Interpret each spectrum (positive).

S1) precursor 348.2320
[(231.1158, 1000) [C18H15+ (C6H15NO lost)] (216.0936, 209) [C17H12+•] (232.1194, 160) (217.0982, 130) (215.0852, 123) (233.1346, 108) (202.0781, 100) (194.0837, 97) (203.0859, 84) [C16H11+ (C8H19NO lost)] (204.0905, 66) (255.1156, 56) (230.1046, 55) (219.1156, 54) [C17H15+ (C7H15NO lost)] (205.0992, 50) (241.1044, 49) (253.1573, 44) [C18H21O+ (C6H9N lost)] (229.1073, 41) (218.1074, 41)]
Ion formula probably C24H30NO+. tR 461 s.
Chance of each structure for C24H29NO [M+H]+: Dexclamol, CC(C)C1(O)CCN2CC3c4ccccc4CCc4cccc(c43)C2C1, p=0.13 | not listed, p=0.87

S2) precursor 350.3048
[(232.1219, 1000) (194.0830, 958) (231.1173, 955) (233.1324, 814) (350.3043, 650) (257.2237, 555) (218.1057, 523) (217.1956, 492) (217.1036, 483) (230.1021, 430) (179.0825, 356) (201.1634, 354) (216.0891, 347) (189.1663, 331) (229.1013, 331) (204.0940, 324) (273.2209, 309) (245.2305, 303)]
The ion is C22H40NO2+. tR 462 s.

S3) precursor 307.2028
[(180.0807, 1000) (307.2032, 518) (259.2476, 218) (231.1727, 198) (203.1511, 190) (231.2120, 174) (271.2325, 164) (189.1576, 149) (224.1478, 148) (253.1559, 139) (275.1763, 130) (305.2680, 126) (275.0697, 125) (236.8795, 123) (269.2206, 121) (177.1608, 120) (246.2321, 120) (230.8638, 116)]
Ion formula probably C20H28NaO+. This ion alone may not settle the call. Some main peaks are unassigned, so the spectrum may be mixed. tR 472 s.

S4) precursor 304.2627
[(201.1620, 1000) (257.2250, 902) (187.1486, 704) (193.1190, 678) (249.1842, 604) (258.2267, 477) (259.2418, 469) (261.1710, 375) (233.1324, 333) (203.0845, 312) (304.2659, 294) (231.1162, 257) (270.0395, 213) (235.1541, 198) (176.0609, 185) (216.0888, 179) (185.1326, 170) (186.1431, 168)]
Ion formula probably C20H34NO+. Some main peaks are unassigned, so the spectrum may be mixed. tR 478 s.

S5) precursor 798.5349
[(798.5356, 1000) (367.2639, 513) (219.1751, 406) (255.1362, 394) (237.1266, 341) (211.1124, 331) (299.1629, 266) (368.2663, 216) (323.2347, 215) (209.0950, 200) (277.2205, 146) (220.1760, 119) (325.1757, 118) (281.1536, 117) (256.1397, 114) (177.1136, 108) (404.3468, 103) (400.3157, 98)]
Ion formula probably C42H79NaO10P+. The selected precursor is its M+1 isotope peak. tR 479 s.

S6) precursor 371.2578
[(311.2357, 1000) [C22H31O+ (C2H4O2 lost)] (312.2422, 264) (252.1696, 133) (237.1480, 87) [C14H21O3+ (C10H14 lost)] (311.2937, 84) (206.1004, 82) (296.2180, 69) (283.2614, 53) (185.1286, 50) (369.4227, 43) (297.2341, 41) (339.0984, 32) (354.2445, 32)]
Ion formula probably C24H35O3+. tR 483 s.

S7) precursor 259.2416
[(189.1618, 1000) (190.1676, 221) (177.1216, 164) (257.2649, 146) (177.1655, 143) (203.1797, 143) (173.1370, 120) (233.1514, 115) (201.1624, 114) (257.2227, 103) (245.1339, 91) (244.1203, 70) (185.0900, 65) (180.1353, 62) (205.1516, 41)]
The ion is C19H31+. May be an in-source fragment. Some main peaks are unassigned, so the spectrum may be mixed. tR 489 s.

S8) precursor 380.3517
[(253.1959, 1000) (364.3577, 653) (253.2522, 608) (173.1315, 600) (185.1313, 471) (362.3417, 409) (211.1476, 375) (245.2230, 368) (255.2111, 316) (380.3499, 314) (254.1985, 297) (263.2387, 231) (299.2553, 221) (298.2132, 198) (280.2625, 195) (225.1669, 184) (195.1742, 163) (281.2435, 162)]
Ion formula probably C24H46NO2+. This scan alone may not settle the call. tR 489 s.

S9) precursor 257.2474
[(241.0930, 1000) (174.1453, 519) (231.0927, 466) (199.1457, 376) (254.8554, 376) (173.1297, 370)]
Ion formula probably C16H33O2+. tR 506 s.

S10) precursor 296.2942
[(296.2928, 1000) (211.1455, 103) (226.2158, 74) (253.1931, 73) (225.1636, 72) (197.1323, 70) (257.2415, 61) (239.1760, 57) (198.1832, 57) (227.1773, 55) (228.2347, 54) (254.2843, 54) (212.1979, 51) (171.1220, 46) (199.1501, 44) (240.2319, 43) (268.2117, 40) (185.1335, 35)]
Ion formula probably C19H38NO+. This scan alone may not settle the call. tR 508 s.

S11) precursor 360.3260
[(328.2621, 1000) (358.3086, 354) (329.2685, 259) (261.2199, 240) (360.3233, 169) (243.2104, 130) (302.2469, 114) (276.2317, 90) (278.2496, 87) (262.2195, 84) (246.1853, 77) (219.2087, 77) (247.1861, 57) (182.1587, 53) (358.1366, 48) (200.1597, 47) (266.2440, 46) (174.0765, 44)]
Ion formula probably C24H42NO+. This scan alone may not settle the call. tR 515 s.

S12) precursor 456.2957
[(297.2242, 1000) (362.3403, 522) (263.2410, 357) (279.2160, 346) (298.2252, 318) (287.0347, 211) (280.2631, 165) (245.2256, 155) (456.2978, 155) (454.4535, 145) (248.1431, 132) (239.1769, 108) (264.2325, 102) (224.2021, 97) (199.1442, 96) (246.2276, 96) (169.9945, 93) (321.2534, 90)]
Ion formula probably C24H42NO7+. This scan alone may not settle the call. tR 524 s.

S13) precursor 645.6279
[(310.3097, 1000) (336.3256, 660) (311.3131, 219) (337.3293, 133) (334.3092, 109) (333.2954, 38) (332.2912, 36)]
Tentative formulas, best first: C42H81N2O2+, score 0.74. If C42H81N2O2+: main product ions: 336.3256 C22H42NO+, 334.3092 C22H40NO+, 310.3097 C20H40NO+. tR 527 s.

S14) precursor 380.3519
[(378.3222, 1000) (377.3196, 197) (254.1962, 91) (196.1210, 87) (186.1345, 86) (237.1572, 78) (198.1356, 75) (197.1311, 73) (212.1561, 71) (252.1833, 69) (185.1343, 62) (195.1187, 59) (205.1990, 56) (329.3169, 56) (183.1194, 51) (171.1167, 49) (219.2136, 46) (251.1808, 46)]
Ion formula probably C24H46NO2+. This ion alone may not settle the call. Some main peaks are unassigned, so the spectrum may be mixed. tR 535 s.

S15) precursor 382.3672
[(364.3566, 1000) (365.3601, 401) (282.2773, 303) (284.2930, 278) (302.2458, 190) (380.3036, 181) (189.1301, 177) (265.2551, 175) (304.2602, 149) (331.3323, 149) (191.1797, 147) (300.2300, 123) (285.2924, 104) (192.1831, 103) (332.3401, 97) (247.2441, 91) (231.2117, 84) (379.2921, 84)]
The ion is C24H48NO2+. tR 538 s.

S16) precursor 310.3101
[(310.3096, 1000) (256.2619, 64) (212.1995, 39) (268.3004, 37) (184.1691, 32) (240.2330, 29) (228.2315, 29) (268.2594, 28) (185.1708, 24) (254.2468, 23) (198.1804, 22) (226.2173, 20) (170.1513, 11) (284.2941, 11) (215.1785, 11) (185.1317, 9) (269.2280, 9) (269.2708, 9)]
Likely formula C20H39NO ([M+H]+, ion C20H40NO+). tR 541 s.

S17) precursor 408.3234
[(408.3243, 1000) [C26H43NNaO+ (precursor)] (310.3114, 522) [C20H40NO+ (C6H3Na lost)] (311.3148, 188) (406.3195, 72) (356.1158, 61) (189.1266, 56) [C13H17O+] (326.1577, 37) (405.3150, 33) (287.1985, 24) (252.1371, 22) (312.3154, 22) (391.2968, 20) (231.2164, 19) (267.0204, 18) (240.1787, 18) (244.2234, 18)]
Ion formula probably C26H43NNaO+. This ion alone may not settle the call. tR 543 s.

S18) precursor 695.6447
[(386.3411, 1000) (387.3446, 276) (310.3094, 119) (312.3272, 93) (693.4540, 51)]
Tentative formulas, best first: C46H83N2O2+, score 0.45. tR 544 s.

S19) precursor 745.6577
[(408.3235, 1000) [C26H43NNaO+] (360.3230, 767) [C22H43NNaO+] (426.3346, 356) (405.3170, 272) (409.3274, 239) (407.3347, 233) (361.3264, 212) (338.3405, 110) [C22H44NO+] (427.3358, 106) (406.3194, 106) (410.3355, 91) (310.3107, 70) [C20H40NO+] (404.3048, 43) (362.3278, 35) (386.3438, 33) (406.2294, 30)]
Ion formula probably C48H86N2NaO2+. This ion alone may not settle the call. tR 546 s.

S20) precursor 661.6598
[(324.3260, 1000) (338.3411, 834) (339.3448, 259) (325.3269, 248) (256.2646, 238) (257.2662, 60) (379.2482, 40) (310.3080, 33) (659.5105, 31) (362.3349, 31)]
Tentative formulas, best first: C43H85N2O2+, score 0.39. tR 549 s.

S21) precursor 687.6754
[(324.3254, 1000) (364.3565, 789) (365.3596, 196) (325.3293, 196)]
Tentative formulas, best first: C45H87N2O2+, score 0.58. If C45H87N2O2+: peaks explained: 364.3565 C24H46NO+, 324.3254 C21H42NO+. tR 553 s.

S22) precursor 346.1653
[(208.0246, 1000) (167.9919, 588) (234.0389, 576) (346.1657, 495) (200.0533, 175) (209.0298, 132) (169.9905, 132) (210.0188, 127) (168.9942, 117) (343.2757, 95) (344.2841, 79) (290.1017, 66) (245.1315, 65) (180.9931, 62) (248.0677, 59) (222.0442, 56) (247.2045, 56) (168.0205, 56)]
Tentative formulas, best first: C19H24NO5+, score 0.49. tR 560 s.

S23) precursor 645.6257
[(334.3077, 1000) [C20H41NNaO+] (335.3106, 211) (312.3244, 159) [C20H42NO+] (338.3411, 139) [C22H44NO+] (336.3200, 34)]
Ion formula probably C40H82N2NaO2+. Likely class: Fatty Acyls. tR 561 s.

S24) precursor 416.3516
[(228.2313, 1000) [C14H30NO+ (C13H16O lost)] (310.3092, 899) [C20H40NO+ (C7H6O lost)] (311.3136, 148) (229.2347, 115) (250.1722, 49)]
Ion formula probably C27H46NO2+. tR 566 s.

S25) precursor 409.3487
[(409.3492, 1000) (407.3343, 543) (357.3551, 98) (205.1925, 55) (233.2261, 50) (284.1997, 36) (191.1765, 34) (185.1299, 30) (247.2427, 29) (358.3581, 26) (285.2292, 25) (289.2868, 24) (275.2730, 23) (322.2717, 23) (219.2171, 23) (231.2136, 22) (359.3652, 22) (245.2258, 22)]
Tentative formulas, best first: C26H49OS+, score 0.51. If C26H49OS+: fragment formulas: 359.3652 C26H47+, 275.2730 C20H35+, 247.2427 C18H31+, 245.2258 C18H29+, 233.2261 C17H29+, 231.2136 C14H31S+. tR 574 s.

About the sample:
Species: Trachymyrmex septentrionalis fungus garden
MS platform: maXis
Material: fungus garden
Method: C18 reversed phase, ESI, maXis Q-TOF
Extract: dichloromethane/methanol
Project: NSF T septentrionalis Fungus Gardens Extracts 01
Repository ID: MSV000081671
